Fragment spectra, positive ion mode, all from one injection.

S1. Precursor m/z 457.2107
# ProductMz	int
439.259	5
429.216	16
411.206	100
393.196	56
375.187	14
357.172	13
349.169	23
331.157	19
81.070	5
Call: Neutral losses: CO to 429.216, CH2O2 to 411.206, CH2O2 + H2O to 393.196. Formula: undetermined. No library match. RT = 602 s Collision energy 32.

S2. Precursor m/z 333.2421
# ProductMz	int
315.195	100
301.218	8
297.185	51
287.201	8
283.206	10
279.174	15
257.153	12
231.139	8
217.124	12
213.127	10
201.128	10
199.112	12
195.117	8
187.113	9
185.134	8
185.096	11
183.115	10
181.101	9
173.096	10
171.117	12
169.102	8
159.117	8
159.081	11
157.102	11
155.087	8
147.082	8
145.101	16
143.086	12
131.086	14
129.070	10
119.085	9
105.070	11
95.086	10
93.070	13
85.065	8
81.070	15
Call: Tentative composition C21H33O3+. The spectrum may be mixed. RT = 602 s Collision energy 32.

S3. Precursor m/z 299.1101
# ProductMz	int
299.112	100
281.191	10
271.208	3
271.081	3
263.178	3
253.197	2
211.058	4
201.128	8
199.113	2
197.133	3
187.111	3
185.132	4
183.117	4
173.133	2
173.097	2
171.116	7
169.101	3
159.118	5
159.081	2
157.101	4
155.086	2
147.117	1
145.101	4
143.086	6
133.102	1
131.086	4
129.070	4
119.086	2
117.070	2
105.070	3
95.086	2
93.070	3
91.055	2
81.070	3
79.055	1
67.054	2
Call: Tentative composition C12H20NaO7+. Confidence 0.88. The spectrum may be mixed. RT = 603 s Collision energy 32.
Fragment ions: 299.112 = C12H20NaO7+ precursor | 211.058 = C8H12NaO5+ (loss of C4H8O2) | 159.081 = C11H11O+ | 157.101 = C12H13+ | 155.086 = C12H11+ | 147.117 = C11H15+ | 145.101 = C11H13+ | 143.086 = C11H11+ | 133.102 = C10H13+ | 131.086 = C10H11+ | 129.070 = C10H9+ | 119.086 = C9H11+ | 117.070 = C9H9+ | 105.070 = C8H9+ | 95.086 = C7H11+ | 93.070 = C7H9+ | 91.055 = C7H7+ | 81.070 = C6H9+ | 79.055 = C6H7+ | 67.054 = C5H7+

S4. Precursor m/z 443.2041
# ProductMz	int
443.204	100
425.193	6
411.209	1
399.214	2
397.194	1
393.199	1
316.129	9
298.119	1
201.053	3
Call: Tentative composition C23H32NaO7+. Confidence 0.76. RT = 603 s Collision energy 32.
Ranked candidates for C23H32O7 [M+Na]+: O=C(O)C1(CCCCCc2cc(O)c(CCCCC3(C(=O)O)CC3)c(O)c2O)CC1 0.10 | O=C(O)C1(CCCCCc2c(O)cc(CCCCC3(C(=O)O)CC3)c(O)c2O)CC1 0.10 | O=C(O)C1(CCCCCc2c(O)c(O)cc(CCCCC3(C(=O)O)CC3)c2O)CC1 0.09 | O=C(O)C1(CCCCCc2c(O)c(O)cc(O)c2CCCCC2(C(=O)O)CC2)CC1 0.09 | O=C(O)C1(CCCCCc2c(CCCCC3(C(=O)O)CC3)cc(O)c(O)c2O)CC1 0.08 | none of these 0.54
Fragment ions: 443.204 = C23H32NaO7+ precursor | 425.193 = C23H30NaO6+ (loss of H2O) | 399.214 = C22H32NaO5+ (loss of CO2) | 316.129 = C16H21NaO5+• | 201.053 = C10H10NaO3+

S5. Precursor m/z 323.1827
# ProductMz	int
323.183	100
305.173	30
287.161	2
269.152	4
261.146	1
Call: Tentative composition C16H28NaO5+. Confidence 0.66. RT = 603 s Collision energy 32.
Ranked candidates for C16H28O5 [M+Na]+: Tetranor-PGF1alpha, CCCCCC(O)C=CC1C(O)CC(O)C1CCC(=O)O 0.38 | none of these 0.62
Fragment ions: 323.183 = C16H28NaO5+ precursor | 305.173 = C16H26NaO4+ (loss of H2O) | 261.146 = C14H22NaO3+ (loss of C2H6O2)

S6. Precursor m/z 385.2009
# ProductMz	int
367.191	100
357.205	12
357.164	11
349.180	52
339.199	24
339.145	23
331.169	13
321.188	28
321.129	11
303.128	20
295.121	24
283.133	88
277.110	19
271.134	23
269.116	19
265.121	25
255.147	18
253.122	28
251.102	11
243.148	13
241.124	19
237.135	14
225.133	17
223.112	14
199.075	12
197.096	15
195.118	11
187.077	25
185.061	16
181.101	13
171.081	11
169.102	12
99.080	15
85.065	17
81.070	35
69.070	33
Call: Neutral losses: H2O to 367.191, CO to 357.205, 2 H2O to 349.180, 3 H2O to 331.169. Fragments with one fitting formula: 169.102 C13H13+, 99.080 C6H11O+, 85.065 C5H9O+, 81.070 C6H9+, 69.070 C5H9+. Formula: undetermined. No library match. RT = 603 s Collision energy 32.

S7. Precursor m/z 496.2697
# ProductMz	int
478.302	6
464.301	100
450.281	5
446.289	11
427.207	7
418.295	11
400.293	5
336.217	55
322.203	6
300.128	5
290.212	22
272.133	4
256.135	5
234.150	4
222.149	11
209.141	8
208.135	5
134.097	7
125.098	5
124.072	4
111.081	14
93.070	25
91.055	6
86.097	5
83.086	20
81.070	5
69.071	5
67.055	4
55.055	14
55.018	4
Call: Ion C29H38NO6+, likely [M+H]+ of C29H37NO6; structure open. A better scan would help confirm this. Confidence 0.71. The spectrum may be mixed. RT = 604 s Collision energy 32.
Fragment ions: 336.217 = C19H30NO4+ | 290.212 = C18H28NO2+ | 234.150 = C14H20NO2+ | 222.149 = C13H20NO2+ | 134.097 = C9H12N+ | 111.081 = C7H11O+ | 93.070 = C7H9+ | 91.055 = C7H7+ | 86.097 = C5H12N+ | 83.086 = C6H11+ | 81.070 = C6H9+ | 69.071 = C5H9+ | 67.055 = C5H7+ | 55.055 = C4H7+ | 55.018 = C3H3O+

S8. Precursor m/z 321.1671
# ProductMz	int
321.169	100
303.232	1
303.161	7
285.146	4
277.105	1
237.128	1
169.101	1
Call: Tentative composition C16H26NaO5+. A better scan would help confirm this. RT = 604 s Collision energy 32.

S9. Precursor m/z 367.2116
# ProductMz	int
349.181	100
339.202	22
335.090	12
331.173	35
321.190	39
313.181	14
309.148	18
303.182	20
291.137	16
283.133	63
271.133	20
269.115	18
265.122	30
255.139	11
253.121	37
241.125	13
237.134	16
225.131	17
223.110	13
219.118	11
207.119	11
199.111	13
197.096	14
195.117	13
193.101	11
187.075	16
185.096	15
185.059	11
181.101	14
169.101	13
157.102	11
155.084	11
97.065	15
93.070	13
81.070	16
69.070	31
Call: The ion is C20H31O6+. A better scan would help confirm this. RT = 604 s Collision energy 32.

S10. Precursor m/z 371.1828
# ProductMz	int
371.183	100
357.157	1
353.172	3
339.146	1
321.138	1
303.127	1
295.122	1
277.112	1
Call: Ion C20H28NaO5+, likely [M+Na]+ of C20H28O5; structure open. RT = 604 s Collision energy 32.

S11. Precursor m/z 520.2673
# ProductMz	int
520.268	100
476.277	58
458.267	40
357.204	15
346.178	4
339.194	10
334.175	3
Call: Ion C29H39NNaO6+, likely [M+Na]+ of C29H39NO6; structure open. Confidence 0.85. RT = 605 s Collision energy 32.
Fragment ions: 520.268 = C29H39NNaO6+ precursor | 476.277 = C28H39NNaO4+ (loss of CO2) | 458.267 = C28H37NNaO3+ (loss of CH2O3) | 357.204 = C20H30NaO4+ | 346.178 = C21H25NNaO2+ | 339.194 = C20H28NaO3+

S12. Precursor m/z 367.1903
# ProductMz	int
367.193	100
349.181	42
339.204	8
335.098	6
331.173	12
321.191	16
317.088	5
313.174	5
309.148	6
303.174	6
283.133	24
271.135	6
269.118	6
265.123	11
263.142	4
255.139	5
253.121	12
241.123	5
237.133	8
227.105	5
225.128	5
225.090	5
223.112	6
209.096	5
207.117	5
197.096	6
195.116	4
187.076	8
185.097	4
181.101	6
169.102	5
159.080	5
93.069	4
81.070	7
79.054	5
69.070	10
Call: Neutral losses: H2O to 349.181, CH2O2 + H2O to 303.174. Fragments with one fitting formula: 169.102 C13H13+, 93.069 C7H9+, 81.070 C6H9+, 79.054 C6H7+, 69.070 C5H9+. Formula: undetermined. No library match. RT = 605 s Collision energy 32.

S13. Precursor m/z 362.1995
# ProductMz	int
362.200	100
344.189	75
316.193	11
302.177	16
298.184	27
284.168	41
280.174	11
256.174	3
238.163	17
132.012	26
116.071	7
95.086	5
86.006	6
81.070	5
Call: Tentative composition C17H32NO5S+. Likely class: Carboxylic acids and derivatives. Confidence 0.58. RT = 605 s Collision energy 32.
Fragment ions: 362.200 = C17H32NO5S+ precursor | 344.189 = C17H30NO4S+ (loss of H2O) | 298.184 = C16H28NO2S+ (loss of CH2O2 + H2O) | 284.168 = C15H26NO2S+ (loss of C2H6O3) | 280.174 = C16H26NOS+ (loss of CH6O4) | 238.163 = C14H24NS+ | 132.012 = C4H6NO2S+ | 116.071 = C5H10NO2+ | 95.086 = C7H11+ | 86.006 = C3H4NS+ | 81.070 = C6H9+

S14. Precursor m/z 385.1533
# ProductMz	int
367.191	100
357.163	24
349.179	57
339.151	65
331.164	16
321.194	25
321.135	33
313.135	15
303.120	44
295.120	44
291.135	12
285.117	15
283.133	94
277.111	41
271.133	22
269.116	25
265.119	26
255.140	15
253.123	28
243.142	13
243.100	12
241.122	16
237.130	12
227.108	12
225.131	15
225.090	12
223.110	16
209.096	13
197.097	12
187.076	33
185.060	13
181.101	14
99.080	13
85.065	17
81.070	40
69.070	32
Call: Fragments with one fitting formula: 85.065 C5H9O+, 81.070 C6H9+, 69.070 C5H9+. Formula: undetermined. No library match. The spectrum may be mixed. RT = 605 s Collision energy 32.

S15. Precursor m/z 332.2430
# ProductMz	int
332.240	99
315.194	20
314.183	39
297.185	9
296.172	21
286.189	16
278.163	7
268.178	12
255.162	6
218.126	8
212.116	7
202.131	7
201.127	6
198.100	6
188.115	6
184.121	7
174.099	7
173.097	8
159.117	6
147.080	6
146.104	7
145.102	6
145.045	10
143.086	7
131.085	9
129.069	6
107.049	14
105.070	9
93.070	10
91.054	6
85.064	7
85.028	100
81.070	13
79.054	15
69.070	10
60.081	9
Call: Fragments with one fitting formula: 145.102 C11H13+, 131.085 C10H11+, 129.069 C10H9+, 107.049 C7H7O+, 105.070 C8H9+, 93.070 C7H9+, 91.054 C7H7+, 85.064 C5H9O+, 85.028 C4H5O2+, 81.070 C6H9+, 79.054 C6H7+, 69.070 C5H9+, 60.081 C3H10N+. Often a marker: 85.028 (the acylcarnitine marker); isomers are possible. Formula: undetermined. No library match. The spectrum may be mixed. RT = 605 s Collision energy 32.

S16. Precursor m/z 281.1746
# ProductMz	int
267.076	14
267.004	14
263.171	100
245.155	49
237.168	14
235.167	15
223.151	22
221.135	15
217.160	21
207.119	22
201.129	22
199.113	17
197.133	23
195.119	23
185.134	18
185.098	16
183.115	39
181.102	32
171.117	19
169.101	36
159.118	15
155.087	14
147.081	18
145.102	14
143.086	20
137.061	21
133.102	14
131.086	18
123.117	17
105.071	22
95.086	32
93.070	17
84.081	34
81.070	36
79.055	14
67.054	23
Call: Neutral losses: 2 H2O to 245.155. Fragments with one fitting formula: 145.102 C11H13+, 131.086 C10H11+, 123.117 C9H15+, 95.086 C7H11+, 93.070 C7H9+, 84.081 C5H10N+, 81.070 C6H9+, 79.055 C6H7+, 67.054 C5H7+. Often a marker: 84.081 (lysine or pipecolate immonium); isomers are possible. Formula: undetermined. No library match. RT = 605 s Collision energy 32.

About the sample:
Organism or sample type: Homo sapiens
Acquired on: Thermo Q Exactive HF-X Orbitrap
Preparation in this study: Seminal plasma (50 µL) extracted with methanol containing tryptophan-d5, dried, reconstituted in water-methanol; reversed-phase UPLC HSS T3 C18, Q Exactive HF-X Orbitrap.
Run details: material: seminal plasma; birth outcome: Not-live birth; clinical group: low semen quality; seminal quality: LSQ
Project: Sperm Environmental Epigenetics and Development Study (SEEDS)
